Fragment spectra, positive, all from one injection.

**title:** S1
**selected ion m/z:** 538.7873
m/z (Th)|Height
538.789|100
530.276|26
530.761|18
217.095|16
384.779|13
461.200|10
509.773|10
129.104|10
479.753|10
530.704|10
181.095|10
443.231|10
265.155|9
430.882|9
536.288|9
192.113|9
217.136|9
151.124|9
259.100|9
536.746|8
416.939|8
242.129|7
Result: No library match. No confident formula. Fragments with one fitting formula: 151.124 C9H15N2+, 129.104 C6H13N2O+. Retention 2.4 min.

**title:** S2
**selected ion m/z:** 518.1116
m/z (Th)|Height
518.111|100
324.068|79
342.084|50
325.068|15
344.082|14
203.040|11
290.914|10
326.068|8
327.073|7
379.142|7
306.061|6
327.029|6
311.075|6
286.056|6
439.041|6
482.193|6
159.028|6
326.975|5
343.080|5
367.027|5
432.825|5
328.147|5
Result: Tentatively 1-hydroxymidazolam beta-glucuronide, O=C(O)C1OC(OCc2ncc3n2-c2ccc(Cl)cc2C(c2ccccc2F)=NC3)C(O)C(O)C1O or a related isomer (C24H21ClFN3O7, [M+H]+). Likely class: Benzodiazepines. Estimated probability 0.62. Retention 2.8 min.
Possible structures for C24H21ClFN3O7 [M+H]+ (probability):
- 1-hydroxymidazolam beta-glucuronide, O=C(O)C1OC(OCc2ncc3n2-c2ccc(Cl)cc2C(c2ccccc2F)=NC3)C(O)C(O)C1O (0.62)
- 4-hydroxymidazolam beta-glucuronide, Cc1ncc2n1-c1ccc(Cl)cc1C(c1ccccc1F)=NC2OC1OC(C(=O)O)C(O)C(O)C1O (0.05)
- not listed (0.33)

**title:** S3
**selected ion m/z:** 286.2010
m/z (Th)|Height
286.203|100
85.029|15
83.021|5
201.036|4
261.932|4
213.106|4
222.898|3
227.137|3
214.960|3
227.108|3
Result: Composition C15H28NO4+; not identified further. A better scan would help confirm this. Retention 2.9 min.

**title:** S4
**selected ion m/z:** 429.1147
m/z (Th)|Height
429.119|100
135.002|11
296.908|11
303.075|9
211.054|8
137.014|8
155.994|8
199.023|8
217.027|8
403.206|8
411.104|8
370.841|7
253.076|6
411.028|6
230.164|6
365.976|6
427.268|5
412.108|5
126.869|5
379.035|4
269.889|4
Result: Ion formula probably C20H22NaO9+. A better scan would help confirm this. Retention 3.2 min.

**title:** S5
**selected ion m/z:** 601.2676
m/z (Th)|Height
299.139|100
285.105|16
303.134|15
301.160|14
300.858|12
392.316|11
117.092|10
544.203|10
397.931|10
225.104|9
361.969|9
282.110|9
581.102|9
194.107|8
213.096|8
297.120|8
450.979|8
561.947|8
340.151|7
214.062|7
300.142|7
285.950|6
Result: Ion formula probably C33H37N4O7+. A better scan would help confirm this. Estimated probability 0.70. Retention 3.3 min.

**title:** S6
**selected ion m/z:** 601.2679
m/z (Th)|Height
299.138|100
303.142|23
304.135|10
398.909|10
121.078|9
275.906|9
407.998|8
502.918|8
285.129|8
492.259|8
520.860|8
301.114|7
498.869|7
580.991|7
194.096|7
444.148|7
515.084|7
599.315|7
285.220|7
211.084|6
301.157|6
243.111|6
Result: Ion formula probably C33H37N4O7+. A better scan would help confirm this. Estimated probability 0.72. Retention 3.3 min.

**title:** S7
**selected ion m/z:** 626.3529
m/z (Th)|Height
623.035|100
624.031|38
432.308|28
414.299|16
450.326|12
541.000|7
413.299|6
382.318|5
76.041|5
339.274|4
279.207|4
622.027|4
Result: Ion formula probably C32H52NO11+. Some main peaks are unassigned, so the spectrum may be mixed. Retention 3.4 min.

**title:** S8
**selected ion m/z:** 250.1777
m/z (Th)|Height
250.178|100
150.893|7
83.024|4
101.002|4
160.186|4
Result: Ion formula probably C15H24NO2+. A better scan would help confirm this. Retention 3.6 min.

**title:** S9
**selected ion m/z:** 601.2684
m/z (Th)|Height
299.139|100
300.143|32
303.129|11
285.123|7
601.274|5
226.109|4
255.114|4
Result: C33H37N4O7+; most likely C33H36N4O7 as [M+H]+. No structure assigned. Estimated probability 0.90. Retention 3.6 min.

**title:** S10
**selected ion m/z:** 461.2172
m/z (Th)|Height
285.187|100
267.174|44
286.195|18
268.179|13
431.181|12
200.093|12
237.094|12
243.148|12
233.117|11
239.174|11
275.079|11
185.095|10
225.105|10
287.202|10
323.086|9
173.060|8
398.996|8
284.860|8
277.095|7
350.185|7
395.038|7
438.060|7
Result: Ion formula probably C25H33O8+. A better scan would help confirm this. Estimated probability 0.79. Retention 3.6 min.

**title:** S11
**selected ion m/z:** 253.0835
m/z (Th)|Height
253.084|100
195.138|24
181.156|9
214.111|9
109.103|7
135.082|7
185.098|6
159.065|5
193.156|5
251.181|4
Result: Composition C14H14NaO3+; not identified further. Another ion of the same compound would help confirm this. Retention 3.6 min.

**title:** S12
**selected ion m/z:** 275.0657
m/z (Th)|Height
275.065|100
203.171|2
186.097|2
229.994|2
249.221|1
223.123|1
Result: Ion formula probably C16H12NaO3+. May be an in-source fragment. Retention 3.6 min.

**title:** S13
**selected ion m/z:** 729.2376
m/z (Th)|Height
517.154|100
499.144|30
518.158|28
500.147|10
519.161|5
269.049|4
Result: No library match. Formula candidates: C36H41O16+ (score 0.29, explains 97%). Retention 3.7 min.

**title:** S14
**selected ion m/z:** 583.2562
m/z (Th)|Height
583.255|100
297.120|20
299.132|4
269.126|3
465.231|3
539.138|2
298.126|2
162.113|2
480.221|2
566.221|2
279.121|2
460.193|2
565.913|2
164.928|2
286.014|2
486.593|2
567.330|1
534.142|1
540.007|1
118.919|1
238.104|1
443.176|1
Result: Ion formula probably C33H35N4O6+. Estimated probability 0.66. Retention 3.7 min.

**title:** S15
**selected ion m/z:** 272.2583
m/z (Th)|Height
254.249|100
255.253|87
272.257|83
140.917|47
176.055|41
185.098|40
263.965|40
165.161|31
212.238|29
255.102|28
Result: Ion formula probably C16H34NO2+. Retention 3.8 min.

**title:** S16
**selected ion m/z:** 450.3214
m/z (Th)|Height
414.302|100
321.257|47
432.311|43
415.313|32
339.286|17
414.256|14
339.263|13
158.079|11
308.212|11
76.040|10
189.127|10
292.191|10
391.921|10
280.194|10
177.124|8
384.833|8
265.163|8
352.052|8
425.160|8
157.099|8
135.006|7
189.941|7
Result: [M+H]+ of C26H43NO5; best candidate, uncertain: glycodeoxycholic acid, CC(CCC(=O)NCC(=O)O)C1CCC2C3CCC4CC(O)CCC4(C)C3CC(O)C12C. Estimated probability 0.56. Retention 3.8 min.
Possible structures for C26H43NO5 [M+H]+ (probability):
- glycodeoxycholic acid, CC(CCC(=O)NCC(=O)O)C1CCC2C3CCC4CC(O)CCC4(C)C3CC(O)C12C (0.56)
- Glycohyodeoxycholic acid, CC(CCC(=O)NCC(=O)O)C1CCC2C3CC(O)C4CC(O)CCC4(C)C3CCC12C (0.04)
- not listed (0.40)

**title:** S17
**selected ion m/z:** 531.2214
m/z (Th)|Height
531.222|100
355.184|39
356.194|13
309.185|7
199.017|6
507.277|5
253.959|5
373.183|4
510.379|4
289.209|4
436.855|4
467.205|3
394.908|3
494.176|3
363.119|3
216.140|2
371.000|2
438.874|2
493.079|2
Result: Composition C26H36NaO10+; not identified further. A better scan would help confirm this. Retention 3.8 min.

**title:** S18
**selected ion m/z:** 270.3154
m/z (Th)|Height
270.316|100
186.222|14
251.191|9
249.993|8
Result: Composition C18H40N+; not identified further. Retention 4.1 min.

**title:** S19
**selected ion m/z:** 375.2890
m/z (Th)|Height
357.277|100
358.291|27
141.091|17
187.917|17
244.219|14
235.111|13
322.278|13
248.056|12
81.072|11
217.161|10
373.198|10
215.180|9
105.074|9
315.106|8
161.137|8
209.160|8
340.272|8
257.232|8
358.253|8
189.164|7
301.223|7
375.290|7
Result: Ion formula probably C24H39O3+. Estimated probability 0.84. Retention 4.1 min.

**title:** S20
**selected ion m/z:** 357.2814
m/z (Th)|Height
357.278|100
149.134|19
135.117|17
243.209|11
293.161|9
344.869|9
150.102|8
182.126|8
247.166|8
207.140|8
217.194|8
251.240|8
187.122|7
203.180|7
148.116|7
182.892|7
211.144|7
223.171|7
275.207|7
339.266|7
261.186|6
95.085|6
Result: Composition C24H37O2+; not identified further. A better scan would help confirm this. Estimated probability 0.93. Retention 4.2 min.

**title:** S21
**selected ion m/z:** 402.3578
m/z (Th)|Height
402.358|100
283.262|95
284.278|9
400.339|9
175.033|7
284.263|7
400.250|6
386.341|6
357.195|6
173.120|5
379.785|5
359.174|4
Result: Tentatively 2-hexadecanoyloxyethyl-bis(2-hydroxyethyl)-methylazanium, CCCCCCCCCCCCCCCC(=O)OCC[N+](C)(CCO)CCO or a related isomer (C23H48NO4, [M]+). A better scan would help confirm this. Estimated probability 0.64. Retention 4.5 min.
Possible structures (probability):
- 2-hexadecanoyloxyethyl-bis(2-hydroxyethyl)-methylazanium, CCCCCCCCCCCCCCCC(=O)OCC[N+](C)(CCO)CCO as [M]+ (0.64)
- 2-[2-[2-(methylamino)ethoxy]ethoxy]ethyl hexadecanoate, CCCCCCCCCCCCCCCC(=O)OCCOCCOCCNC as [M+H]+ (0.03)
- not listed (0.33)

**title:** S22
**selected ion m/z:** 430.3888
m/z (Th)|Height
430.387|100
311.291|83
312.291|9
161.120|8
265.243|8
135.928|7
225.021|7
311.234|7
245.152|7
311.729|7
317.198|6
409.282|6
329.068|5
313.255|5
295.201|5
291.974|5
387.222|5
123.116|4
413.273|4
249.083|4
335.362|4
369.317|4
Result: Composition C25H52NO4+; not identified further. A better scan would help confirm this. Estimated probability 0.95. Retention 4.9 min.

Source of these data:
Organism or sample type: Homo sapiens
MS platform: maXis
Preparation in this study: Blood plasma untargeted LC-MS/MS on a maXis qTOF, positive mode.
Sample metadata: time: 300 min after dosing; method: LC-MS/MS positive mode maXis; material: blood plasma; clinical group: after antibiotics; treatment: probe drugs (omeprazole, dextromethorphan, caffeine, midazolam)
Data set: INN - Drug Metabolism Blood
Keywords: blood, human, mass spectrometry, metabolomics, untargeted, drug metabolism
